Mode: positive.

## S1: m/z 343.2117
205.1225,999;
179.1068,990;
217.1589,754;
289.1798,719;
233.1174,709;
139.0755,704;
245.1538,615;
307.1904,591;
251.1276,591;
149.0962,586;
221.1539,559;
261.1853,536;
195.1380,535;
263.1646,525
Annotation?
Precursor loses 2 H2O to 307.1904, 3 H2O to 289.1798. Ranked ion formulas (unconfirmed): C18H31O6+, score 0.91. Under C18H31O6+: peaks explained: 289.1798 C18H25O3+, 217.1589 C15H21O+, 179.1068 C11H15O2+, 139.0755 C8H11O2+. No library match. RT = 5.7 min

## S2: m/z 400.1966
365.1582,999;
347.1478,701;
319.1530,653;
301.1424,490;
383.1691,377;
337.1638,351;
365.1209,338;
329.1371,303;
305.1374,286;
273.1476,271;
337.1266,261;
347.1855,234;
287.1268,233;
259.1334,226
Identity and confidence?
Precursor loses NH3 to 383.1691. Assigned ions: 337.1638 C18H25O6+, 259.1334 C16H19O3+. Ion C19H30NO8+, likely [M+NH4]+ of C19H26O8; structure open. RT = 5.6 min

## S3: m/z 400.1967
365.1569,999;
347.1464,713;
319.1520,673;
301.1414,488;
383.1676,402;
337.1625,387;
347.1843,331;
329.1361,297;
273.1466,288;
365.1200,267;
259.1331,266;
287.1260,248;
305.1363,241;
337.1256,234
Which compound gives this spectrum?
The ion is C19H30NO8+. This scan alone may not settle the call. RT = 5.7 min

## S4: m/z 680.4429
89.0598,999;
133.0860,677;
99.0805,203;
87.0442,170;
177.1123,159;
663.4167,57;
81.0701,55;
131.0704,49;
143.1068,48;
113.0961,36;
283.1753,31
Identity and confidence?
Assigned ions: 133.0860 C6H13O3+, 99.0805 C6H11O+, 89.0598 C4H9O2+. Ion C30H66NO15+, likely [M+NH4]+ of C30H62O15; structure open. Class: Organooxygen compounds. Confidence 0.86. RT = 5.7 min.
Candidates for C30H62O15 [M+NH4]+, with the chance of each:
  CCOCCOCCOCCOCCOCCOCCOCCOCCOCCOCCOCCOCCOCCOCCO 43%
  OCCOCCOCCOCCOCCOCCOCCCCOCCOCCOCCOCCOCCOCCOCCO 17%
  other 40%

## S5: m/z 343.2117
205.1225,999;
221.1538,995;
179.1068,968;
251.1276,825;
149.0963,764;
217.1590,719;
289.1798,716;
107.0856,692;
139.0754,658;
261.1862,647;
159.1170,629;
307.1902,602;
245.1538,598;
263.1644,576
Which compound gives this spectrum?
Precursor loses 2 H2O to 307.1902, 3 H2O to 289.1798. Ion C18H31O6+, likely [M+H]+ of C18H30O6; structure open. Confidence 0.91. RT = 5.6 min

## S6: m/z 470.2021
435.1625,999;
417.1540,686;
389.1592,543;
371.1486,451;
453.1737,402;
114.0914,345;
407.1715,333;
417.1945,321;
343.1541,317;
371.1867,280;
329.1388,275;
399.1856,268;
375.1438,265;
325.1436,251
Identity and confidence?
Assigned ions: 417.1540 C22H25O8+, 407.1715 C21H27O8+, 389.1592 C21H25O7+, 371.1486 C21H23O6+. The ion is C22H32NO10+. Confidence 1.00. RT = 5.6 min

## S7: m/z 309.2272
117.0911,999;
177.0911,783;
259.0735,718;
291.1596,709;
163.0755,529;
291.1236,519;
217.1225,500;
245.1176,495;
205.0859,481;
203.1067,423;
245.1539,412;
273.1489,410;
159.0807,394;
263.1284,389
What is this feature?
The ion is C15H33O6+. This scan alone may not settle the call. Much of the strong signal is not assigned to this ion. RT = 5.7 min

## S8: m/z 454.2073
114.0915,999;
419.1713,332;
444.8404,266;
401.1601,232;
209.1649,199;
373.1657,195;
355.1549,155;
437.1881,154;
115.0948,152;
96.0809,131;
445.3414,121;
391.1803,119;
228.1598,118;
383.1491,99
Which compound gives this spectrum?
Precursor loses H2O + NH3 to 419.1713. Main product ions: 419.1713 C22H27O8+, 401.1601 C22H25O7+, 383.1491 C22H23O6+, 373.1657 C21H25O6+, 355.1549 C21H23O5+, 228.1598 C12H22NO3+. Ion formula probably C22H32NO9+. Confidence 0.60. RT = 5.6 min

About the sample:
Source given for the study: environmental samples
Acquired on: Q Exactive
Study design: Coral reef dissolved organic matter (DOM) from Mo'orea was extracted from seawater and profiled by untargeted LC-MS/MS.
Setting: coral reef, Mo'orea
Material: seawater DOM (PPL extract)
Method: Q Exactive LC-MS/MS, PPL extract
Data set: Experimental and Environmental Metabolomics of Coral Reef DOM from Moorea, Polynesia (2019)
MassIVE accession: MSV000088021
